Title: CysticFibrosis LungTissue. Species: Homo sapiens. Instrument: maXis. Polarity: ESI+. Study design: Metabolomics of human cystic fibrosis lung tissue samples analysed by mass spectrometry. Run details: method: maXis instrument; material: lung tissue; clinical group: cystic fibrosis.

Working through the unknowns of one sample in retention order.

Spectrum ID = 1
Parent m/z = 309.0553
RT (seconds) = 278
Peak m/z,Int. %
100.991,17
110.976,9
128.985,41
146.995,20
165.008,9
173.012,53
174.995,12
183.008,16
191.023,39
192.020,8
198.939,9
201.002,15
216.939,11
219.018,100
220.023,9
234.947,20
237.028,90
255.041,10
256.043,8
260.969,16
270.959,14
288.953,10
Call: Reads as metal adduct ion.

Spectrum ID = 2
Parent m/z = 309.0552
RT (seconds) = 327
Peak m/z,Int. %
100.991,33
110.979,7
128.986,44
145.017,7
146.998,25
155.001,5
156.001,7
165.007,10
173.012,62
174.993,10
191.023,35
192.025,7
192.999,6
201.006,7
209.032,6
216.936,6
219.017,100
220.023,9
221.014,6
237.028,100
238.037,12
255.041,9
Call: Reads as metal adduct ion.

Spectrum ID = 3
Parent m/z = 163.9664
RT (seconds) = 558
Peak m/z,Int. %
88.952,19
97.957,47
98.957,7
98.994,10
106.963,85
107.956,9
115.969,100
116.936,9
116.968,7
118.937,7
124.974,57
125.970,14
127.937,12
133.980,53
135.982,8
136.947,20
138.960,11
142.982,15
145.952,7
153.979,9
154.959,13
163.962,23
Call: Reads as inorganic or metal-containing ion.

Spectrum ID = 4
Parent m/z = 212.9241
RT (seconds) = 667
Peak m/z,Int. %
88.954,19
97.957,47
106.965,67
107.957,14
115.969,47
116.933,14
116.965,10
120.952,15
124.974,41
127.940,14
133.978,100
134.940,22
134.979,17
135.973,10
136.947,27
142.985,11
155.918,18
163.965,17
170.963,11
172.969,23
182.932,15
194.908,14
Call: Reads as inorganic or metal-containing ion.

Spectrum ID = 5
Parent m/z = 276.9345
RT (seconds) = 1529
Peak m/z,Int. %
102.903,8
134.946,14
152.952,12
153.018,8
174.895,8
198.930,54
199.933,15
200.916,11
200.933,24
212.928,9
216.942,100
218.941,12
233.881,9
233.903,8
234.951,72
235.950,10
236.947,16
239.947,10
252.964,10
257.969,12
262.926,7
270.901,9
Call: Reads as inorganic or metal-containing ion.

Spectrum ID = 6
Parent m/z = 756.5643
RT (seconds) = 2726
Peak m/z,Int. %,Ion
124.999,6,C2H6O4P+
146.982,14,
166.070,6,C5H12NO5+
184.073,100,C5H15NO4P+
185.080,5,C9H13O4+
549.483,7,
549.546,4,
551.491,5,
552.507,5,
572.450,5,
697.464,5,
754.529,14,
Call: C42H79NO8P+; most likely C42H78NO8P as [M+H]+. No structure assigned. Class: Glycerophospholipids.

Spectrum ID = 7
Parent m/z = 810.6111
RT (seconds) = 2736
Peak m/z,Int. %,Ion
74.995,6,
124.125,7,
146.981,5,
184.076,100,
185.079,8,
186.075,6,C8H12NO4+
599.482,4,
627.544,6,
806.593,4,
808.581,10,
810.608,28,C46H85NO8P+ (precursor)
Call: Tentative composition C46H85NO8P+.

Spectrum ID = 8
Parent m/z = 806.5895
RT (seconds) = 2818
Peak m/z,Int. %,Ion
125.004,3,
146.981,5,
184.072,100,C5H15NO4P+
184.106,12,
185.080,7,C9H13O4+
186.077,6,
263.245,4,
324.747,5,
601.526,4,
605.545,5,
627.521,3,
741.641,4,
Call: C43H85NO10P+; most likely C43H84NO10P as [M+H]+. No structure assigned.

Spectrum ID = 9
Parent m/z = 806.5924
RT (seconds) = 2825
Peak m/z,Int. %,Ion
124.999,4,C2H6O4P+
135.850,4,
146.981,6,
184.074,100,
185.083,7,
231.146,4,
285.717,4,
597.486,3,
623.516,6,
624.501,5,
728.262,4,
774.979,4,
782.532,3,
803.827,4,
Call: C43H85NO10P+; most likely C43H84NO10P as [M+H]+. No structure assigned. A better scan would help confirm this.

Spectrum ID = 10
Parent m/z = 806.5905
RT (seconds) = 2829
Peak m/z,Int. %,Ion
55.055,5,C4H7+
114.897,4,
124.061,3,
146.981,3,
184.074,100,
185.075,6,
219.157,4,
534.815,4,
601.519,2,
785.635,3,
Call: C43H85NO10P+; most likely C43H84NO10P as [M+H]+. No structure assigned. A better scan would help confirm this.

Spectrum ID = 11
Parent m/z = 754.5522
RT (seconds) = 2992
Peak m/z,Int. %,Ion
125.003,9,
135.111,3,
146.982,5,
147.117,3,
182.946,4,
184.073,100,
185.068,6,C4H14N2O4P+
185.090,3,
294.328,6,
361.278,16,
362.288,6,
392.290,4,
550.503,4,
611.525,4,
613.533,5,
615.573,5,
659.785,5,
751.430,4,
751.479,5,
751.590,4,
752.567,8,
754.547,11,C41H77N3O7P+ (precursor)
Call: Tentative composition C41H77N3O7P+.

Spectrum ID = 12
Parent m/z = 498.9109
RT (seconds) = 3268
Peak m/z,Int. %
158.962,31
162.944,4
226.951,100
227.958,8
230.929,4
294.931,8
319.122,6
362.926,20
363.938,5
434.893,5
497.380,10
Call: Reads as inorganic or metal-containing ion.

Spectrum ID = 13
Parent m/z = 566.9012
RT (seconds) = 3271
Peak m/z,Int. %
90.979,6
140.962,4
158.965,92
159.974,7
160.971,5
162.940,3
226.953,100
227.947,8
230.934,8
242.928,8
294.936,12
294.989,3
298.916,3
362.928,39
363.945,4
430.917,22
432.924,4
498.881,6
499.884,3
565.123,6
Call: Reads as inorganic or metal-containing ion.
